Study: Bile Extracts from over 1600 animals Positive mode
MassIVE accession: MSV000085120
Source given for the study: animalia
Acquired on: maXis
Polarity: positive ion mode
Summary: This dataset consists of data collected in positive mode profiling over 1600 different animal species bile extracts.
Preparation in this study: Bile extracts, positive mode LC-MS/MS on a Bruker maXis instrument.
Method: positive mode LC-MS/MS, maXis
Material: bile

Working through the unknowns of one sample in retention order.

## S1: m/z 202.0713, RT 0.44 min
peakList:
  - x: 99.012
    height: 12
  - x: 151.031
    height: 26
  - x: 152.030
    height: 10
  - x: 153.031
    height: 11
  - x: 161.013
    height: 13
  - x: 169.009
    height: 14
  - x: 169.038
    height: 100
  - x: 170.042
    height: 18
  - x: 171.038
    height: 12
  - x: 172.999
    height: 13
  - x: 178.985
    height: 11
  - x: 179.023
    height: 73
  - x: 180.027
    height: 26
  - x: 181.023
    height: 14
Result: Ion formula C7H9N5NaO+; adduct and structure open. This ion alone may not settle the call. Much of the strong signal is not assigned to this ion.

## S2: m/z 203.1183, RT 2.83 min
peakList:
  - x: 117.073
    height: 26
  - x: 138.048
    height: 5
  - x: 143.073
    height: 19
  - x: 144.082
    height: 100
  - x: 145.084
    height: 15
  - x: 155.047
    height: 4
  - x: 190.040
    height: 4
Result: Formula candidates: C12H15N2O+, score 0.76. Top candidate: [M+H]+ of C12H14N2O.

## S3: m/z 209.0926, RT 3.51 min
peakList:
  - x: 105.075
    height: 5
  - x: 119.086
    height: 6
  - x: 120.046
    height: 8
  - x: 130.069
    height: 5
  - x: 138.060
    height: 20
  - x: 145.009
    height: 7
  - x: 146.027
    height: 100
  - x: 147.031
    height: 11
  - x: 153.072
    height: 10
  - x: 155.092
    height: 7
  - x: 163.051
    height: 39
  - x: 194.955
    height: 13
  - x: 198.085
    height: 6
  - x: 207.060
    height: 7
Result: Mass differences fit C2H6O to 163.051. Fragments with one fitting formula: 119.086 C9H11+.

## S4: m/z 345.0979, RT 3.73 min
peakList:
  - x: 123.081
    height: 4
    assignment: "C8H11O+"
  - x: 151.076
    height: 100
    assignment: "C9H11O2+"
  - x: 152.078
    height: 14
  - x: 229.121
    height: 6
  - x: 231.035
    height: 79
    assignment: "C9H11O5S+"
  - x: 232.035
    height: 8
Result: [M+H]+ of C15H20O7S; best candidate, uncertain: gamma-CEHC sulfate, Cc1c(OS(=O)(=O)O)cc2c(c1C)OC(C)(CCC(=O)O)CC2. Confidence 0.61.
Ranked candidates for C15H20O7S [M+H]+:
- gamma-CEHC sulfate, Cc1c(OS(=O)(=O)O)cc2c(c1C)OC(C)(CCC(=O)O)CC2, p=0.61
- other, p=0.39

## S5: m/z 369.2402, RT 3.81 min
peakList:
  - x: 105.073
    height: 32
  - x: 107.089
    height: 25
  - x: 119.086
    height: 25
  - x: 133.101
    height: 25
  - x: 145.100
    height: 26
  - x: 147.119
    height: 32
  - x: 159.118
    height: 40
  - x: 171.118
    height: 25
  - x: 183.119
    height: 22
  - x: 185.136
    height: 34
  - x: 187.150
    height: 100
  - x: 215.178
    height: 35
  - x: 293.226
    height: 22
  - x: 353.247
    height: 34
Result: Tentative composition C24H33O3+. A better scan would help confirm this.

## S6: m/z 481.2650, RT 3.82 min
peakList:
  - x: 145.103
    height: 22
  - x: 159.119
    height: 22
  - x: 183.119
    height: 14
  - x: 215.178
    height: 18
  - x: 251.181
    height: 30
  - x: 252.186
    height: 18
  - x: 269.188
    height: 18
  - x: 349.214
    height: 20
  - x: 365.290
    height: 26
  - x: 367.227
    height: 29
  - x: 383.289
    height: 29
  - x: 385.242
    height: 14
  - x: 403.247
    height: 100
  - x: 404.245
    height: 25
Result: Mass differences fit H3PO4 to 383.289.

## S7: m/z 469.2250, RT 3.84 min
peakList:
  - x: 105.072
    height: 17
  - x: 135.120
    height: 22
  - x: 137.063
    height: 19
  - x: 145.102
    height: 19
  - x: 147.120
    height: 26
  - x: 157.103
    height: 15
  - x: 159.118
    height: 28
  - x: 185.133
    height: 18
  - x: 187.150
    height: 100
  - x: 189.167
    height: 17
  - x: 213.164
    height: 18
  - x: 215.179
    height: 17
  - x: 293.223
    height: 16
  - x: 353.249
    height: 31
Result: Fragments with one fitting formula: 159.118 C12H15+, 157.103 C12H13+. Formula candidates: C24H37O7S+, score 0.17.

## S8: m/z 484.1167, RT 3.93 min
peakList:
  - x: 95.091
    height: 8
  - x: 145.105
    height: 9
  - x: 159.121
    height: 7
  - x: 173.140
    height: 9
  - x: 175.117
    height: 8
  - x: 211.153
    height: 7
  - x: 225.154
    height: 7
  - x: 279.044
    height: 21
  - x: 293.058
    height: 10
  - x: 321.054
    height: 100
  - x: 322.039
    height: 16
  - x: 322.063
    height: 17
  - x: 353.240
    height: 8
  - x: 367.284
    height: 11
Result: Mass differences fit C6H10O5 to 322.063.

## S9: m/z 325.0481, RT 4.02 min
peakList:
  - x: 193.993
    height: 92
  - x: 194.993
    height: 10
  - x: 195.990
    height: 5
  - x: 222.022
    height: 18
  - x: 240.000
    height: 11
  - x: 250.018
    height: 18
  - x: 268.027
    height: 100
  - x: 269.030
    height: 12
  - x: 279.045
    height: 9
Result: Mass differences fit C2H5NO2 to 250.018. Formula candidates: C13H13N2O6S+, score 0.79. Top candidate: [M+H]+ of C13H12N2O6S. If C13H13N2O6S+: fragment formulas: 279.045 C12H11N2O4S+, 268.027 C11H10NO5S+, 250.018 C11H8NO4S+.

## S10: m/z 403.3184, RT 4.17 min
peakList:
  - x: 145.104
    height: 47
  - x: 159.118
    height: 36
    assignment: "C12H15+"
  - x: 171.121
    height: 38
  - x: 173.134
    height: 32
    assignment: "C13H17+"
  - x: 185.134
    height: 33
    assignment: "C14H17+"
  - x: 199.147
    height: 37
    assignment: "C15H19+"
  - x: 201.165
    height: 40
    assignment: "C15H21+"
  - x: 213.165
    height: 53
    assignment: "C16H21+"
  - x: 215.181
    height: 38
    assignment: "C16H23+"
  - x: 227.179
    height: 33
    assignment: "C17H23+"
  - x: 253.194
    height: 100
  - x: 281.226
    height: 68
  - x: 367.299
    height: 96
    assignment: "C26H39O+"
  - x: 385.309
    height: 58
    assignment: "C26H41O2+"
Result: Likely formula C26H46O5 ([M+H-2H2O]+, ion C26H43O3+). Likely class: Steroids and steroid derivatives. Confidence 0.88.
Ranked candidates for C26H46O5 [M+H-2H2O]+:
- CC(CCC(O)CCO)C1CCC2C3C(O)CC4CC(O)CCC4(C)C3CC(O)C12C, p=0.13
- CC(CCCC(O)CO)C1CCC2C3C(O)CC4CC(O)CCC4(C)C3CC(O)C12C (in silico), p=0.05
- CC(O)C(O)CCC(C)C1CCC2C3C(O)CC4CC(O)CCC4(C)C3CC(O)C12C, p=0.05
- CC(CC(O)CCCO)C1CCC2C3C(O)CC4CC(O)CCC4(C)C3CC(O)C12C, p=0.05
- other, p=0.72

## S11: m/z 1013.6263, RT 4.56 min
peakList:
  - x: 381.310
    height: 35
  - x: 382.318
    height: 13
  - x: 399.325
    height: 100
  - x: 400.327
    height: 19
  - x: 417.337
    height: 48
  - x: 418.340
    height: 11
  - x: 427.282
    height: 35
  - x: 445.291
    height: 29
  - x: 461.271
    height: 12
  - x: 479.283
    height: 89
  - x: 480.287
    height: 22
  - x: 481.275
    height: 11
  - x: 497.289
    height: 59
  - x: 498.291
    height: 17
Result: [2M+Na]+ of C27H45NO7; a weak lead is Ser-CA, CC(CCC(=O)NC(CO)C(=O)O)C1CCC2C3C(O)CC4CC(O)CCC4(C)C3CC(O)C12C or something close to it. This ion alone may not settle the call. Confidence 0.67.

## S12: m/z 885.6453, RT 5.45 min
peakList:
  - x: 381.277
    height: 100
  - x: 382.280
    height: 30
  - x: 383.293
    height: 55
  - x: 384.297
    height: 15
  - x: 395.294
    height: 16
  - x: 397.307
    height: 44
    assignment: "C22H41N2O4+"
  - x: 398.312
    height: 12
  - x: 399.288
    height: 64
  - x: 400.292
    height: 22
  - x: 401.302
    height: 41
    assignment: "C21H41N2O5+"
  - x: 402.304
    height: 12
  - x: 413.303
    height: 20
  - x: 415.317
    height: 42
    assignment: "C22H43N2O5+"
  - x: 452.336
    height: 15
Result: Tentative composition C52H89N2O9+. This ion alone may not settle the call. Confidence 0.51.

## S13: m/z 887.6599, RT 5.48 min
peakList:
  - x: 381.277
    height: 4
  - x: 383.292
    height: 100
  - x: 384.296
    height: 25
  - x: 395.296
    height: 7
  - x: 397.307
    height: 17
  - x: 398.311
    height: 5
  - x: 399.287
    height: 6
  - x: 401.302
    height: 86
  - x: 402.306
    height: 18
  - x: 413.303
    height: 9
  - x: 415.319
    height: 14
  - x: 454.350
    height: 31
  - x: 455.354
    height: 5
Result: Tentative composition C52H88N4NaO6+. This ion alone may not settle the call. Confidence 0.55.

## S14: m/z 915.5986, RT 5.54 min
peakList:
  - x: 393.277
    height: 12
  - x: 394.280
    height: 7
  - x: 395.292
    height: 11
    assignment: "C25H40NaO2+"
  - x: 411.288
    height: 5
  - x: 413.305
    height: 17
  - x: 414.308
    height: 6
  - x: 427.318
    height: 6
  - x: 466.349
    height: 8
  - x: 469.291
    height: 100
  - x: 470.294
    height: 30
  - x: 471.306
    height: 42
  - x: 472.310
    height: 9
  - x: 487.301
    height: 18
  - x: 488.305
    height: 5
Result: Tentative composition C54H84NaO10+. This ion alone may not settle the call. Confidence 0.62.

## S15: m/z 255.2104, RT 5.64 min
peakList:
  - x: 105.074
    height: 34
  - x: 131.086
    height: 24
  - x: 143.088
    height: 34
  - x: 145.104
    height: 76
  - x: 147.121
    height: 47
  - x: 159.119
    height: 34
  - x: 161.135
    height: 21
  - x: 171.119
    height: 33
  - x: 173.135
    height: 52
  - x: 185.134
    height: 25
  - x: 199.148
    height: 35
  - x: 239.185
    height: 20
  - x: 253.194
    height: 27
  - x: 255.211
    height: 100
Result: Tentative composition C19H27+. May be an in-source fragment.

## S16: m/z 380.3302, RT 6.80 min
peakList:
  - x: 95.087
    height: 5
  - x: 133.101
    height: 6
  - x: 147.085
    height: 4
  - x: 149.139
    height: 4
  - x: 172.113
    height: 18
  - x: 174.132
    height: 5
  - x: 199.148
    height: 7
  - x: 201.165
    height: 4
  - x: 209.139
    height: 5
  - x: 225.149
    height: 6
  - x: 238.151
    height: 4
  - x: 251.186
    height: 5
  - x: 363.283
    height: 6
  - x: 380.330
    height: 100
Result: Fragments with one fitting formula: 149.139 C5H17N4O+, 95.087 C7H11+.

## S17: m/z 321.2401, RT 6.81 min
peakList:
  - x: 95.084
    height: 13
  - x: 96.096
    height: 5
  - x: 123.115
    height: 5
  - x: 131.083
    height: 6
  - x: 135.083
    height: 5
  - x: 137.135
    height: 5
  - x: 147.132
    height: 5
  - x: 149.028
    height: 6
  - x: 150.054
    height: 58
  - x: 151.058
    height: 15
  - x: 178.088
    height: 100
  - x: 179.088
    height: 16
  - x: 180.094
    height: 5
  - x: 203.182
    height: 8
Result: Tentative composition C20H33O3+. A better scan would help confirm this. Much of the strong signal is not assigned to this ion.

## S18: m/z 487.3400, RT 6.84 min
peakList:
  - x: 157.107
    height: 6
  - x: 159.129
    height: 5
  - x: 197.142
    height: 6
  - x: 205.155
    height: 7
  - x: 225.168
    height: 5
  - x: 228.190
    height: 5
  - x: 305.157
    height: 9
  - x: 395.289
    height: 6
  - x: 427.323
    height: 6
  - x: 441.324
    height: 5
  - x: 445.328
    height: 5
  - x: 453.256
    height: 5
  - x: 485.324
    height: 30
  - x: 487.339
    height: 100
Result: Mass differences fit C2H4O2 to 427.323.

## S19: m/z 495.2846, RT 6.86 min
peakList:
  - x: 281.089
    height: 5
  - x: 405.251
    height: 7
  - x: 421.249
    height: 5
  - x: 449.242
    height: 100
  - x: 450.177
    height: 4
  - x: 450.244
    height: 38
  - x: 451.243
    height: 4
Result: Tentative composition C29H44KO4+. This ion alone may not settle the call.

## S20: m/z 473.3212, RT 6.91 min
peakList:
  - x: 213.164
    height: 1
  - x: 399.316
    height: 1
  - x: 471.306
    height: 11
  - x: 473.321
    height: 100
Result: Tentative composition C27H46NaO5+. This ion alone may not settle the call.

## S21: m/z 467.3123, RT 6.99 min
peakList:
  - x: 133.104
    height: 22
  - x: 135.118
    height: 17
    assignment: "C10H15+"
  - x: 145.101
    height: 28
    assignment: "C11H13+"
  - x: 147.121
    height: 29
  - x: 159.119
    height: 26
    assignment: "C12H15+"
  - x: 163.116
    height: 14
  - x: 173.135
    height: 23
    assignment: "C13H17+"
  - x: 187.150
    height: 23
    assignment: "C14H19+"
  - x: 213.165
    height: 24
    assignment: "C16H21+"
  - x: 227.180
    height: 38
    assignment: "C17H23+"
  - x: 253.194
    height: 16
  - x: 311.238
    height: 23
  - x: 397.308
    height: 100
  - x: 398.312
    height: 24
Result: Tentative composition C28H44NaO4+. This ion alone may not settle the call. Confidence 0.62.

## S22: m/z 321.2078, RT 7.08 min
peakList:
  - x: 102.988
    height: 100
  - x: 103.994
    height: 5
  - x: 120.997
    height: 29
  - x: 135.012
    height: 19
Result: Likely calcium adduct ion: CaC18H33O2+. Confidence 0.56.

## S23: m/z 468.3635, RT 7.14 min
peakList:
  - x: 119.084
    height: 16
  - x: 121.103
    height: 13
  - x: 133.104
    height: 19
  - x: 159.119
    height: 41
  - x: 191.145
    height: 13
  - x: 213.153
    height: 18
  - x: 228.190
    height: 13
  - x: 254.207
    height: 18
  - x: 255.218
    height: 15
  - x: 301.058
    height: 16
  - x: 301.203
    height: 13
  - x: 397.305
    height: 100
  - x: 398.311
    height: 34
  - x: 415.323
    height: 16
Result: Tentative composition C27H50NO5+.

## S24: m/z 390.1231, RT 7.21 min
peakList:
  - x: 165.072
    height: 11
    assignment: "C13H9+"
  - x: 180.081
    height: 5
    assignment: "C13H10N+"
  - x: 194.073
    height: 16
    assignment: "C12H8N3+"
  - x: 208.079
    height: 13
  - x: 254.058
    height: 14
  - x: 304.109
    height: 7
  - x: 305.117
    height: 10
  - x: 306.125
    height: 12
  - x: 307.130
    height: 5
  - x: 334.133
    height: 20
    assignment: "C23H16N3+"
  - x: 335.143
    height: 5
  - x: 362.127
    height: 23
    assignment: "C24H16N3O+"
  - x: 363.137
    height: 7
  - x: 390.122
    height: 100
    assignment: "C25H16N3O2+ precursor"
Result: Likely formula C25H15N3O2 ([M+H]+, ion C25H16N3O2+). Confidence 0.76.
Ranked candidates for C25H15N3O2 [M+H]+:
- 7-benzo[e]benzotriazol-2-yl-3-phenylchromen-2-one, O=c1oc2cc(-n3nc4ccc5ccccc5c4n3)ccc2cc1-c1ccccc1, p=0.49
- 6-benzo[e]benzotriazol-2-yl-3-phenylchromen-2-one, O=c1oc2ccc(-n3nc4ccc5ccccc5c4n3)cc2cc1-c1ccccc1, p=0.06
- other, p=0.45

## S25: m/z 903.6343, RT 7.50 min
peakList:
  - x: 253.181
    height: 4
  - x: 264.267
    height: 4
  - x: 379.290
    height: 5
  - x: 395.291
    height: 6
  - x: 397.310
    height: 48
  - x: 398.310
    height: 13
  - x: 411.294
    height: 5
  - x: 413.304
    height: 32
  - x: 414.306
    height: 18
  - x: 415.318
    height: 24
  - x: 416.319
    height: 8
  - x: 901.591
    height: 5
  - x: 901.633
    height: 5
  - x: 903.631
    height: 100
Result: Unassigned.

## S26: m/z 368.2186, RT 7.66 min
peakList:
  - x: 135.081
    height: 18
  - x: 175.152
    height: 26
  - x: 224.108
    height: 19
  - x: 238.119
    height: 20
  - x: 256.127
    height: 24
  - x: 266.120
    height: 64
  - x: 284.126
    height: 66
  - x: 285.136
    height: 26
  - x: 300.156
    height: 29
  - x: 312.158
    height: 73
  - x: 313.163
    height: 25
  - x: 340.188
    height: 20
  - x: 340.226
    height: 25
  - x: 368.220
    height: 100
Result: Mass differences fit CO to 340.226, C2H4 to 340.188, C4H8 to 312.158, C5H8 to 300.156.

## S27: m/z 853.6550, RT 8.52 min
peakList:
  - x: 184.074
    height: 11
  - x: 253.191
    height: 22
    assignment: "C14H25N2O2+"
  - x: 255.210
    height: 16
    assignment: "C19H27+"
  - x: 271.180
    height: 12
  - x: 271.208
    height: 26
    assignment: "C19H27O+"
  - x: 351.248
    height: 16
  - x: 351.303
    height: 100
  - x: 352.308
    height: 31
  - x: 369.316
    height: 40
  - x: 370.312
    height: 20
    assignment: "C25H40NO+"
  - x: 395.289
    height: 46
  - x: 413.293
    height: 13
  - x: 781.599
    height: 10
    assignment: "C43H87KN2O5P+"
  - x: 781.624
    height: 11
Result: Tentatively the lipid SM 42:1;O2 (C47H95N2O6P, [M+K]+). This ion alone may not settle the call. Confidence 0.65.

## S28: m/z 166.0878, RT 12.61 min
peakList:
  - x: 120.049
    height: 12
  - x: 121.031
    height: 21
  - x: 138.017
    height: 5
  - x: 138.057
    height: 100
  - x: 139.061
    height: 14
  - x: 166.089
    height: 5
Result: Mass differences fit C2H4 to 138.057, C2H7N to 121.031. Formula candidates: C6H16NO2S+, score 0.24.
